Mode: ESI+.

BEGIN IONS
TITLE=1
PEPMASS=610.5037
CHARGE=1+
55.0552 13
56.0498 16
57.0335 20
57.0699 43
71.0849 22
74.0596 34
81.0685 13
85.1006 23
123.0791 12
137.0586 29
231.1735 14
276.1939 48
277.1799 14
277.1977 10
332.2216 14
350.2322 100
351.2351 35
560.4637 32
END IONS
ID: Best ion formula, uncertain: C36H68NO6+. It comes off at 549 s.
Assigned peaks: 560.4637: C35H62NO4+ (CH6O2 lost); 332.2216: C20H30NO3+; 277.1799: C17H25O3+; 276.1939: C17H26NO2+; 231.1735: C16H23O+; 137.0586: C8H9O2+; 123.0791: C8H11O+; 85.1006: C6H13+; 81.0685: C6H9+; 74.0596: C3H8NO+; 71.0849: C5H11+; 57.0699: C4H9+; 57.0335: C3H5O+; 56.0498: C3H6N+

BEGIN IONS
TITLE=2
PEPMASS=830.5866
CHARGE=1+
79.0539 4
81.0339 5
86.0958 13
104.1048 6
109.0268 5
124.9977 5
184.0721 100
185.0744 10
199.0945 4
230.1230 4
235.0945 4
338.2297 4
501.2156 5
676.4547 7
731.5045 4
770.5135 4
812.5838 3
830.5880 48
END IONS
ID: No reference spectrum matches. No confident formula. By mass alone: 86.0958 C5H12N+, 81.0339 C5H5O+. It comes off at 552 s.

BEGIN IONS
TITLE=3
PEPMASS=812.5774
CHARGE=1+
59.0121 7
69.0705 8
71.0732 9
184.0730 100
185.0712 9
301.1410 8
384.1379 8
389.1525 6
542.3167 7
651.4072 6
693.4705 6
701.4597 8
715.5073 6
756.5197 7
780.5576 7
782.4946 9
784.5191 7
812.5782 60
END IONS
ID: Best ion formula, uncertain: C45H83NO9P+. This scan alone may not settle the call. It comes off at 554 s.
Assigned peaks: 812.5782: precursor; 69.0705: C5H9+; 59.0121: C2H3O2+

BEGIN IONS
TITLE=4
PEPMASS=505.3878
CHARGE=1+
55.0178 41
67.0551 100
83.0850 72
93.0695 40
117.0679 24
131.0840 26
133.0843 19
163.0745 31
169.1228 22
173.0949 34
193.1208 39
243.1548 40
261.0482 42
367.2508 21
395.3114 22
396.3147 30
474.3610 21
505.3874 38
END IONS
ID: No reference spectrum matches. No confident formula. By mass alone: 93.0695 C7H9+, 83.0850 C6H11+, 55.0178 C3H3O+. It comes off at 557 s.

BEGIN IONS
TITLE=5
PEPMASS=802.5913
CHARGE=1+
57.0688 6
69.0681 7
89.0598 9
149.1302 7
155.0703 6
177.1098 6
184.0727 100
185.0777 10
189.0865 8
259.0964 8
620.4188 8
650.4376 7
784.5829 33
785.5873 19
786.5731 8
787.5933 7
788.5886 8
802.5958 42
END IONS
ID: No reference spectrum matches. No confident formula. By mass alone: 155.0703 C8H11O3+, 89.0598 C4H9O2+, 57.0688 C4H9+. It comes off at 559 s.

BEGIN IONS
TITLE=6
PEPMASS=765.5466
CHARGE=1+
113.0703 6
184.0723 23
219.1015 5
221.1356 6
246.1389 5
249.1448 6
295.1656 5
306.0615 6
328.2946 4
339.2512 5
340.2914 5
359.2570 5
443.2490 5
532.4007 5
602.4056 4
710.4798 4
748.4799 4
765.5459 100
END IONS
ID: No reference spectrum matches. No confident formula. By mass alone: 113.0703 C5H9N2O+. It comes off at 560 s.

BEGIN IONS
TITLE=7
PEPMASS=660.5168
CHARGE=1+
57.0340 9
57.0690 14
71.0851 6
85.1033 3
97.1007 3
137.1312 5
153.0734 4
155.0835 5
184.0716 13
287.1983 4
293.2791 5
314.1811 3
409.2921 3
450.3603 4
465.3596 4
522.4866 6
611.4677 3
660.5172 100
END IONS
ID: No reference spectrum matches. No confident formula. By mass alone: 137.1312 C10H17+, 97.1007 C7H13+, 71.0851 C5H11+, 57.0690 C4H9+, 57.0340 C3H5O+. It comes off at 562 s.

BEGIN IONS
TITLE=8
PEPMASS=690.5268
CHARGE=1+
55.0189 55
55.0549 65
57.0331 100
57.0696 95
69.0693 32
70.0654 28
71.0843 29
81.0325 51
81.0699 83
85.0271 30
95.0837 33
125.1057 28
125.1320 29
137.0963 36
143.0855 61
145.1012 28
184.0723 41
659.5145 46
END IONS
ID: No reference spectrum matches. No confident formula. By mass alone: 145.1012 C11H13+, 143.0855 C11H11+, 137.0963 C9H13O+, 125.1320 C9H17+, 85.0271 C4H5O2+, 81.0699 C6H9+, 71.0843 C5H11+, 70.0654 C4H8N+, 69.0693 C5H9+, 57.0696 C4H9+, 57.0331 C3H5O+. It comes off at 562 s.

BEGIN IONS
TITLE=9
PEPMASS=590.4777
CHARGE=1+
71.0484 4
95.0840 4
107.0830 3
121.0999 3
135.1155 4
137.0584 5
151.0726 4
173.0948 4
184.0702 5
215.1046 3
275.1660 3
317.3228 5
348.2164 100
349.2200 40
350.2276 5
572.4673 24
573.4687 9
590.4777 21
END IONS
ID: Best ion formula, uncertain: C36H64NO5+. It comes off at 566 s.
Assigned peaks: 590.4777: precursor; 572.4673: C36H62NO4+ (H2O lost); 348.2164: C20H30NO4+; 173.0948: C12H13O+; 137.0584: C8H9O2+; 71.0484: C4H7O+

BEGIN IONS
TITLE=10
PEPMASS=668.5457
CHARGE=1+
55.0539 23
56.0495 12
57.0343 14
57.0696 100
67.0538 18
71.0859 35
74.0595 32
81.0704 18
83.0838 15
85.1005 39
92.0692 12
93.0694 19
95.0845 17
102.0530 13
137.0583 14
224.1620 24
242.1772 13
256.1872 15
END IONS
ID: Best ion formula, uncertain: C39H74NO7+. It comes off at 571 s.
Assigned peaks: 137.0583: C8H9O2+; 95.0845: C7H11+; 93.0694: C7H9+; 85.1005: C6H13+; 81.0704: C6H9+; 71.0859: C5H11+; 67.0538: C5H7+; 57.0696: C4H9+; 55.0539: C4H7+

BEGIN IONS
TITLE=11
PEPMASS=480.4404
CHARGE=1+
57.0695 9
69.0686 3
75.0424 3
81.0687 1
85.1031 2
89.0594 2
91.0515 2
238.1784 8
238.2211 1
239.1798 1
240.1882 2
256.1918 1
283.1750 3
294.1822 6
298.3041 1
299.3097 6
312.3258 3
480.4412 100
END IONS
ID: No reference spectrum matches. No confident formula. By mass alone: 89.0594 C4H9O2+, 81.0687 C6H9+, 57.0695 C4H9+. It comes off at 575 s.

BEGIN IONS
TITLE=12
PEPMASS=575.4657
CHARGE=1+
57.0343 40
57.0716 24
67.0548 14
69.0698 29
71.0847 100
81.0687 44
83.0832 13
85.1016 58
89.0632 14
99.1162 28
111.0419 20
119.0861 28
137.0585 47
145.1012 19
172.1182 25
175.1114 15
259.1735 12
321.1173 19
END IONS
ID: Best ion formula, uncertain: C36H63O5+. It comes off at 581 s.
Assigned peaks: 175.1114: C12H15O+; 145.1012: C11H13+; 137.0585: C8H9O2+; 99.1162: C7H15+; 85.1016: C6H13+; 81.0687: C6H9+; 71.0847: C5H11+; 69.0698: C5H9+; 67.0548: C5H7+

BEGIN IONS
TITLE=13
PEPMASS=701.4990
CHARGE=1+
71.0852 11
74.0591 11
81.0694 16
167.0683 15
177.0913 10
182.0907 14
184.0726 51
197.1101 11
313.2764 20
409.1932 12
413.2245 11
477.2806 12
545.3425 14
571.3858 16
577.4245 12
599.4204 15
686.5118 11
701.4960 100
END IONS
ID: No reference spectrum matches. No confident formula. By mass alone: 81.0694 C6H9+, 74.0591 C3H8NO+, 71.0852 C5H11+. It comes off at 582 s.

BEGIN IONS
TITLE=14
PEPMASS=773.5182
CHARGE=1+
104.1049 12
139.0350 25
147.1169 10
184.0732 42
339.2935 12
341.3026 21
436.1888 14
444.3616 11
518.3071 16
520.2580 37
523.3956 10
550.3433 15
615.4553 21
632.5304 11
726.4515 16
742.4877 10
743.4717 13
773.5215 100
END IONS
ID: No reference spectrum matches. No confident formula. By mass alone: 147.1169 C11H15+. It comes off at 584 s.

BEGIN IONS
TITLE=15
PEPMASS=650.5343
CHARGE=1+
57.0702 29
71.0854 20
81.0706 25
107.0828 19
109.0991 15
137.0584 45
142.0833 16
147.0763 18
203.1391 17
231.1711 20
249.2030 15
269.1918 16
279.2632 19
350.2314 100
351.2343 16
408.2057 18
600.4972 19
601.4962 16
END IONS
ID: Best ion formula, uncertain: C39H72NO6+. It comes off at 585 s.

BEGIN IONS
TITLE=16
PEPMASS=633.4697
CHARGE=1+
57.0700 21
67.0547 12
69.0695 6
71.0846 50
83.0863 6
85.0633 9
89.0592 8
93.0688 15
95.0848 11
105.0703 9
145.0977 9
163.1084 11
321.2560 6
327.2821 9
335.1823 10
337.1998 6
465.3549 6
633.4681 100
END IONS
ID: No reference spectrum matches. Formula candidates: C36H66NaO7+ (score 0.19, explains 86%). By mass alone: 105.0703 C8H9+, 95.0848 C7H11+, 93.0688 C7H9+, 89.0592 C4H9O2+, 71.0846 C5H11+, 69.0695 C5H9+, 67.0547 C5H7+, 57.0700 C4H9+. It comes off at 587 s.

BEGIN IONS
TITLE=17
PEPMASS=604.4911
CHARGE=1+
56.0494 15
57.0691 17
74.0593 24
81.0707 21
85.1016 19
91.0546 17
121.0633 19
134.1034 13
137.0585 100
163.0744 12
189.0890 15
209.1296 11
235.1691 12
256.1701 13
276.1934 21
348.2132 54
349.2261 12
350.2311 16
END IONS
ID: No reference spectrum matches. No confident formula. By mass alone: 91.0546 C7H7+, 85.1016 C6H13+, 74.0593 C3H8NO+, 57.0691 C4H9+, 56.0494 C3H6N+. It comes off at 590 s.

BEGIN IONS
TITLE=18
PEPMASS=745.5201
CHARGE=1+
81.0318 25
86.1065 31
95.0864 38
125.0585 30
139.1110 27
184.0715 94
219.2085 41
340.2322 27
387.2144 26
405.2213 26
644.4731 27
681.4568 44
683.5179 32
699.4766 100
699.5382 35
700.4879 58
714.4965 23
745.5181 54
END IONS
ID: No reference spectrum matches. No confident formula. Losses from the precursor: C2H6O to 699.4766. It comes off at 591 s.

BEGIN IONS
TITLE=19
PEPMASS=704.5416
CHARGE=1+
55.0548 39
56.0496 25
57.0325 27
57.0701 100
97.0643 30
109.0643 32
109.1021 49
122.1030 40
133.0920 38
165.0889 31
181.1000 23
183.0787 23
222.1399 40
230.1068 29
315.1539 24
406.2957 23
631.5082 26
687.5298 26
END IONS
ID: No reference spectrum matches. No confident formula. By mass alone: 57.0701 C4H9+, 57.0325 C3H5O+, 56.0496 C3H6N+, 55.0548 C4H7+. It comes off at 593 s.

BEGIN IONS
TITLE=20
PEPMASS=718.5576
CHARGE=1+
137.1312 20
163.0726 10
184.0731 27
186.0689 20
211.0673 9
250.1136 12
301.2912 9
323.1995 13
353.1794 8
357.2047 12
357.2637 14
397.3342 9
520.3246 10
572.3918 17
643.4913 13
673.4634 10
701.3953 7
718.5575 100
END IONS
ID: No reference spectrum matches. No confident formula. By mass alone: 137.1312 C10H17+. It comes off at 595 s.

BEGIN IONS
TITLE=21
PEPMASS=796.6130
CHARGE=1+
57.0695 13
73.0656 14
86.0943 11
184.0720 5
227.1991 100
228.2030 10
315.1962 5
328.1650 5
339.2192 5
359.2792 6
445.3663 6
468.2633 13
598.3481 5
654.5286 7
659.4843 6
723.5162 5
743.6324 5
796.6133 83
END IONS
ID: Best ion formula, uncertain: C46H85NO7P+. What was isolated is the M+2 isotope of that ion. It comes off at 600 s.

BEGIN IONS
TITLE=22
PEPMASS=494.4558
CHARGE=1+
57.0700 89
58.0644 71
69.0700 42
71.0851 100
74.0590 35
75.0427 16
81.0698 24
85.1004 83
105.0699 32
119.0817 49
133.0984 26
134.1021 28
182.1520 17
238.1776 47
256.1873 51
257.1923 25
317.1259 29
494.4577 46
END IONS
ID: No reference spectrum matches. Formula candidates: C31H60NO3+ (score 0.57, explains 55%). Assuming C31H60NO3+: peaks explained: 105.0699 C8H9+, 85.1004 C6H13+, 81.0698 C6H9+, 74.0590 C3H8NO+, 71.0851 C5H11+, 69.0700 C5H9+, 58.0644 C3H8N+, 57.0700 C4H9+. It comes off at 603 s.

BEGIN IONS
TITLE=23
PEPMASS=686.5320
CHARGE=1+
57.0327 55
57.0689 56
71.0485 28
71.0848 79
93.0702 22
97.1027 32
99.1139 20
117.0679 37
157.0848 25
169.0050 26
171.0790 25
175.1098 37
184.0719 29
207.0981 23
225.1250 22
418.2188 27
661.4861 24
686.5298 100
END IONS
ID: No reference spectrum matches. No confident formula. By mass alone: 93.0702 C7H9+, 71.0848 C5H11+, 57.0689 C4H9+, 57.0327 C3H5O+. It comes off at 603 s.

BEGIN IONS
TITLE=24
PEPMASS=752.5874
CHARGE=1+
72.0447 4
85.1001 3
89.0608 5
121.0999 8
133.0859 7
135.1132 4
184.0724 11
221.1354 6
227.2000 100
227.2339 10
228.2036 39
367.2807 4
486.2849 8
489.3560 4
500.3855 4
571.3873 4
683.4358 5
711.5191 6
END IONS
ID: Best ion formula, uncertain: C40H82NO11+. It comes off at 605 s.
Candidates for C40H78O11 [M+NH4]+, with the chance of each: CCCCCCCCCCCC(=O)OCCOCCOCCOCCOCCOCCOCCOCCOC(=O)CCCCCCCCCCC, p=18%; not listed, p=82%
Assigned peaks: 227.2000: C14H27O2+; 121.0999: C9H13+

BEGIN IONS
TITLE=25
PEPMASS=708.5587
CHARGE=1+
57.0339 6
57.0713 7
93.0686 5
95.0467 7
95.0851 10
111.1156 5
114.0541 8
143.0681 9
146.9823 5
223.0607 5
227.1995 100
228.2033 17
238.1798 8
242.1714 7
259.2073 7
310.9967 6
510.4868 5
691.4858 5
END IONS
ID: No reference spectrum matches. No confident formula. By mass alone: 114.0541 C5H8NO2+, 111.1156 C8H15+, 95.0851 C7H11+, 57.0339 C3H5O+. It comes off at 608 s.

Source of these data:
Species: Tunicata
Instrument: 6545 Q-TOF LC/MS
Preparation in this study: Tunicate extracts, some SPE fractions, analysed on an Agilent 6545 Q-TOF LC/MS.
Method: Agilent 6545 Q-TOF LC/MS
Material: tunicate
Dataset: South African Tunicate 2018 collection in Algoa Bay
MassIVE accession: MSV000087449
